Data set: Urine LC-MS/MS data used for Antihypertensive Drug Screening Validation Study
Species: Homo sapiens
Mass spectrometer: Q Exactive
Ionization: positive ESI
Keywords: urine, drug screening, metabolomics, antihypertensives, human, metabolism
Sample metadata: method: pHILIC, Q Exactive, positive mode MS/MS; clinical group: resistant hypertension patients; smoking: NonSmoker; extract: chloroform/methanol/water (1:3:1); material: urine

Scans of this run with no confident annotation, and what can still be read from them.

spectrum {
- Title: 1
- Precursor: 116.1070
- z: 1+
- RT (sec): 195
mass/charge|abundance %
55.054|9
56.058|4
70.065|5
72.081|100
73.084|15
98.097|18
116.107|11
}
By mass alone: 72.081 C4H10N+, 55.054 C4H7+.

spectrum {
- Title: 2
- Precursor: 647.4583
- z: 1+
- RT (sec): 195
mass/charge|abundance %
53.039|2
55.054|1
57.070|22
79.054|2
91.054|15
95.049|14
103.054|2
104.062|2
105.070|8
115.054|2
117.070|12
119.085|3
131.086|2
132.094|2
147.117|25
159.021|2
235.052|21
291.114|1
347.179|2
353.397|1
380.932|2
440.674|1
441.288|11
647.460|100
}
By mass alone: 147.117 C11H15+, 131.086 C10H11+, 119.085 C9H11+, 117.070 C9H9+, 115.054 C9H7+, 105.070 C8H9+, 95.049 C6H7O+, 91.054 C7H7+, 79.054 C6H7+, 57.070 C4H9+, 53.039 C4H5+. Possible markers: 91.054 (benzyl or tropylium).

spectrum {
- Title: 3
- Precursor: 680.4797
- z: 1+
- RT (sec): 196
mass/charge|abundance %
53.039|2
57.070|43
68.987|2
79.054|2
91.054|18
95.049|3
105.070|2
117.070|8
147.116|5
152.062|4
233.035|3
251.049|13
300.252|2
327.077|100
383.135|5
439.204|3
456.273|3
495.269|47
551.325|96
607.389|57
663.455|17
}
By mass alone: 117.070 C9H9+, 91.054 C7H7+, 57.070 C4H9+. Possible markers: 91.054 (benzyl or tropylium).

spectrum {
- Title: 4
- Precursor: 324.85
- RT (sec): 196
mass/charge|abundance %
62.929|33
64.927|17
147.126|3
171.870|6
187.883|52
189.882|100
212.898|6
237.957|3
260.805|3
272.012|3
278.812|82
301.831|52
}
Reads as inorganic or metal-containing ion.

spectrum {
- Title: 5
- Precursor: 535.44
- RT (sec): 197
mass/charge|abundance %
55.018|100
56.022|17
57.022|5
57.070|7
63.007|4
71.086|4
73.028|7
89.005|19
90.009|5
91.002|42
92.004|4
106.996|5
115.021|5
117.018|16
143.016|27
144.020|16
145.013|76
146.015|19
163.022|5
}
By mass alone: 73.028 C3H5O2+, 57.070 C4H9+, 55.018 C3H3O+.

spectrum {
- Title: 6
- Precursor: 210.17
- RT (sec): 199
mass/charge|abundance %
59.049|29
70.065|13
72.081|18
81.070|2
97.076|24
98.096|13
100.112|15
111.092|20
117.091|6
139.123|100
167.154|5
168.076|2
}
By mass alone: 167.154 C10H19N2+, 139.123 C8H15N2+, 111.092 C6H11N2+, 97.076 C5H9N2+.

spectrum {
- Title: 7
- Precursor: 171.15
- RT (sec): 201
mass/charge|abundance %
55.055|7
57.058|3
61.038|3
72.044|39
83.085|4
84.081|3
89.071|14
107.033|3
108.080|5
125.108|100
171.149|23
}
By mass alone: 125.108 C7H13N2+, 89.071 C3H9N2O+, 72.044 C3H6NO+, 55.055 C4H7+.

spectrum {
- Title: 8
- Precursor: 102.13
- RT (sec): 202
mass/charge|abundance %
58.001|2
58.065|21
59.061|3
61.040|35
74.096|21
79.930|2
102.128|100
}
By mass alone: 58.065 C3H8N+.

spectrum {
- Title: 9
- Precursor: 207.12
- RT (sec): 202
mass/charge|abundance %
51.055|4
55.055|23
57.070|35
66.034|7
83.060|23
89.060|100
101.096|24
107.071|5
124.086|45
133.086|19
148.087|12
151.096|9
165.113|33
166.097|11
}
By mass alone: 133.086 C6H13O3+, 124.086 C6H10N3+, 83.060 C4H7N2+, 66.034 C4H4N+, 57.070 C4H9+, 55.055 C4H7+. Possible markers: 133.086 (polyethylene glycol unit).

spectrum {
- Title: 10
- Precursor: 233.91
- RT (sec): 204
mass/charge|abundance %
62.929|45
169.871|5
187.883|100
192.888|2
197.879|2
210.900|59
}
Reads as inorganic or metal-containing ion.

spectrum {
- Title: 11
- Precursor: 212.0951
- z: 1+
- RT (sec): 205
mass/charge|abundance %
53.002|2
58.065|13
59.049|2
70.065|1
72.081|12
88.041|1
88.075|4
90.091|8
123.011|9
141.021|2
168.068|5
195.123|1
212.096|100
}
By mass alone: 90.091 C4H12NO+, 88.075 C4H10NO+, 72.081 C4H10N+, 70.065 C4H8N+, 59.049 C3H7O+, 58.065 C3H8N+.

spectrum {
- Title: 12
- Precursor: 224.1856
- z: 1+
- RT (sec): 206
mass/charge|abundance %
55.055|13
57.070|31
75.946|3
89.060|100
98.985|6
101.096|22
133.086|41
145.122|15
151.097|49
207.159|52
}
By mass alone: 151.097 C7H11N4+.

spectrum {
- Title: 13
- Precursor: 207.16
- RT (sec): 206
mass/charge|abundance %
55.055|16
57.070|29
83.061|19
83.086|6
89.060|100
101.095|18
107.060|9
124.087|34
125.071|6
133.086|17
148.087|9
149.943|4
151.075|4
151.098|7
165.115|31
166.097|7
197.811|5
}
By mass alone: 151.098 C7H11N4+, 148.087 C8H10N3+, 133.086 C6H13O3+, 124.087 C6H10N3+, 107.060 C6H7N2+, 89.060 C4H9O2+, 83.061 C4H7N2+, 57.070 C4H9+. Possible markers: 133.086 (polyethylene glycol unit), 89.060 (polyethylene glycol unit).

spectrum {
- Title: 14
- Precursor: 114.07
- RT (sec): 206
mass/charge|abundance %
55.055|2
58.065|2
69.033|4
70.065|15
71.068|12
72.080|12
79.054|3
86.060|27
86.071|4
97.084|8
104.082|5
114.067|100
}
Unknown.

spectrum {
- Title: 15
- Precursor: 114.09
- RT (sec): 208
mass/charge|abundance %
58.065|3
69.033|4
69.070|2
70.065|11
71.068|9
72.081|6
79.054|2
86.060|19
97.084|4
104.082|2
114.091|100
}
By mass alone: 86.060 C4H8NO+, 72.081 C4H10N+, 70.065 C4H8N+, 69.070 C5H9+, 69.033 C4H5O+, 58.065 C3H8N+. Possible markers: 70.065 (proline immonium).

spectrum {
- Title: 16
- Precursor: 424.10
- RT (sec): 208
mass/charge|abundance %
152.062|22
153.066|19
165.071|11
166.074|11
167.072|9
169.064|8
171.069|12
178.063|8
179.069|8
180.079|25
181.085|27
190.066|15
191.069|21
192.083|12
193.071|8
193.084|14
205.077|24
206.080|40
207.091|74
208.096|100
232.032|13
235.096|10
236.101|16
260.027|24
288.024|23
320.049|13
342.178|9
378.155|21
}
By mass alone: 153.066 C7H9N2O2+.

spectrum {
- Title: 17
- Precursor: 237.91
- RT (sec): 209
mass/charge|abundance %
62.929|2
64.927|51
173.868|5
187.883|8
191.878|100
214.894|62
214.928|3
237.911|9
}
Reads as inorganic or metal-containing ion.

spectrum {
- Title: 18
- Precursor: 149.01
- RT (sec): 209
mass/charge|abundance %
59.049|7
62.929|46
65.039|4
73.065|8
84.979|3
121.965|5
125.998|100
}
Not annotated.

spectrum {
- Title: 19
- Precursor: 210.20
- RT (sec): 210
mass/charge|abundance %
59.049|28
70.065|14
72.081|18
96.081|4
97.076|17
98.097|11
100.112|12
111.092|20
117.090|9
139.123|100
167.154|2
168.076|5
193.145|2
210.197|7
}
No annotation.
